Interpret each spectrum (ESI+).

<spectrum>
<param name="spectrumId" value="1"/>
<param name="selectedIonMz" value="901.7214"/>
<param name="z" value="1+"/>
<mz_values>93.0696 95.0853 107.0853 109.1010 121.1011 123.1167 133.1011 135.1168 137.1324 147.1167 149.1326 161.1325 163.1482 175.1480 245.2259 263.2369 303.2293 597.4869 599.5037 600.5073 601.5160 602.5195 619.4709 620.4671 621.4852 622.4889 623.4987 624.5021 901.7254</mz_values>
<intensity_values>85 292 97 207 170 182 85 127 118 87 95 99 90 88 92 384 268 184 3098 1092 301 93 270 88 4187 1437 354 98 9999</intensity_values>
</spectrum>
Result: Tentative composition C57H98NaO6+. RT = 26.9 min.
Assigned peaks: 95.0853 C7H11+; 109.1010 C8H13+; 121.1011 C9H13+; 123.1167 C9H15+; 263.2369 C18H31O+; 303.2293 C18H32NaO2+; 597.4869 C39H65O4+; 599.5037 C39H67O4+; 619.4709 C41H63O4+; 623.4987 C39H68NaO4+; 901.7254 C57H98NaO6+ (precursor)

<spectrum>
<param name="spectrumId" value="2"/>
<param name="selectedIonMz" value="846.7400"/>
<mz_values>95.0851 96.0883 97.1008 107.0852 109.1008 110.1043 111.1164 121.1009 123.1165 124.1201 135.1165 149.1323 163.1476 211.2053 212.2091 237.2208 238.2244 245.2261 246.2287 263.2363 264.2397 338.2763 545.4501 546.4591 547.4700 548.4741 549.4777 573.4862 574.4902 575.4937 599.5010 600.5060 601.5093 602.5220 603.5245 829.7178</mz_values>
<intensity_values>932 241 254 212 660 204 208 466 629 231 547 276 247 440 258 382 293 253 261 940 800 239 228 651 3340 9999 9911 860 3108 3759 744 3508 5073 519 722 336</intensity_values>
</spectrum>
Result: Tentative composition C53H98NO6+. What was isolated is the M+2 isotope of that ion. RT = 26.8 min

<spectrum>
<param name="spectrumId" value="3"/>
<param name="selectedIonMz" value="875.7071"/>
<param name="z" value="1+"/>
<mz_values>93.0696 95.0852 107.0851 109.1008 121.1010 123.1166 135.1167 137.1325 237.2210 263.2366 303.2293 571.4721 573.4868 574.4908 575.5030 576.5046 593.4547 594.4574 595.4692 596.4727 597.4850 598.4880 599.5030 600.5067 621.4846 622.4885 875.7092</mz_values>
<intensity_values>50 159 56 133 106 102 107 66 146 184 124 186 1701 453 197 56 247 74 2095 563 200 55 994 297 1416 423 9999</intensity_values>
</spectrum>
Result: Tentative composition C55H96NaO6+. RT = 26.9 min.
Assigned peaks: 95.0852 C7H11+; 109.1008 C8H13+; 121.1010 C9H13+; 123.1166 C9H15+; 135.1167 C10H15+; 237.2210 C16H29O+; 263.2366 C18H31O+; 303.2293 C18H32NaO2+; 571.4721 C37H63O4+; 573.4868 C37H65O4+; 575.5030 C37H67O4+; 599.5030 C39H67O4+; 875.7092 C55H96NaO6+ (precursor)

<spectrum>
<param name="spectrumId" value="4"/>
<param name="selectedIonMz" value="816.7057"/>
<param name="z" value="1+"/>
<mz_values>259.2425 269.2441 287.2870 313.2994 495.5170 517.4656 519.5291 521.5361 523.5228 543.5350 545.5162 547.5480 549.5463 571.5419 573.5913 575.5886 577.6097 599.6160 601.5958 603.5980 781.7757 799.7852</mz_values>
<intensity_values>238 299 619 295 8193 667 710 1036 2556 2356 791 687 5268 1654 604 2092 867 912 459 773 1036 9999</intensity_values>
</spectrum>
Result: Tentative composition C51H94NO6+. This scan alone may not settle the call. RT = 26.6 min

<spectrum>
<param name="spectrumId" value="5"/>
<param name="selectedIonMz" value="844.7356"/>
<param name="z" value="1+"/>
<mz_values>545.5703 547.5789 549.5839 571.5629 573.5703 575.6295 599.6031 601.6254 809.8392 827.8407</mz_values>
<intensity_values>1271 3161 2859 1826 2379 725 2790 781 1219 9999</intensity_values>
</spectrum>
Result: The ion is C53H98NO6+. This scan alone may not settle the call. RT = 26.9 min

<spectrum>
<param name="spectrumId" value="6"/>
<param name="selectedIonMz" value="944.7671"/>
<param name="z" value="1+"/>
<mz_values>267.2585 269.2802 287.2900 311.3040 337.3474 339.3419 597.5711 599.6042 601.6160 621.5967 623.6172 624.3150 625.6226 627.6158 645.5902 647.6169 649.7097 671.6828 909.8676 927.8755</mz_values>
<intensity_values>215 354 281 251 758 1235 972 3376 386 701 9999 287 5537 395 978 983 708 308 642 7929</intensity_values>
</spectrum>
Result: The ion is C61H102NO6+. This scan alone may not settle the call. RT = 26.7 min

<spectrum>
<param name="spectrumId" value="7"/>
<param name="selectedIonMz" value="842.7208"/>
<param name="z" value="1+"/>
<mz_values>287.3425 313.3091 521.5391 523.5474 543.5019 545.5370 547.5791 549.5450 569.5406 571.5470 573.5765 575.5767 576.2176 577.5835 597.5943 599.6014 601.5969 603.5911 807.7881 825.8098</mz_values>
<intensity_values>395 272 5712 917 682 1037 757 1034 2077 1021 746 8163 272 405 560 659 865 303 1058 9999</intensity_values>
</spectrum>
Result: Tentative composition C53H96NO6+. RT = 26.7 min

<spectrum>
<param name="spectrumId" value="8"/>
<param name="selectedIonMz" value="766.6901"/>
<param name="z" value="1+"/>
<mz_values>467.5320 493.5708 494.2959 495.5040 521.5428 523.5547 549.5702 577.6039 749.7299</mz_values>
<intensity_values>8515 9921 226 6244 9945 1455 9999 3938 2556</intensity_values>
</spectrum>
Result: Tentative composition C47H92NO6+. This scan alone may not settle the call. RT = 26.6 min

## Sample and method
Instrument: LTQ Velos ETD
Run type: pooled QC
Method: LC-MS/MS lipidomics, positive mode
Project: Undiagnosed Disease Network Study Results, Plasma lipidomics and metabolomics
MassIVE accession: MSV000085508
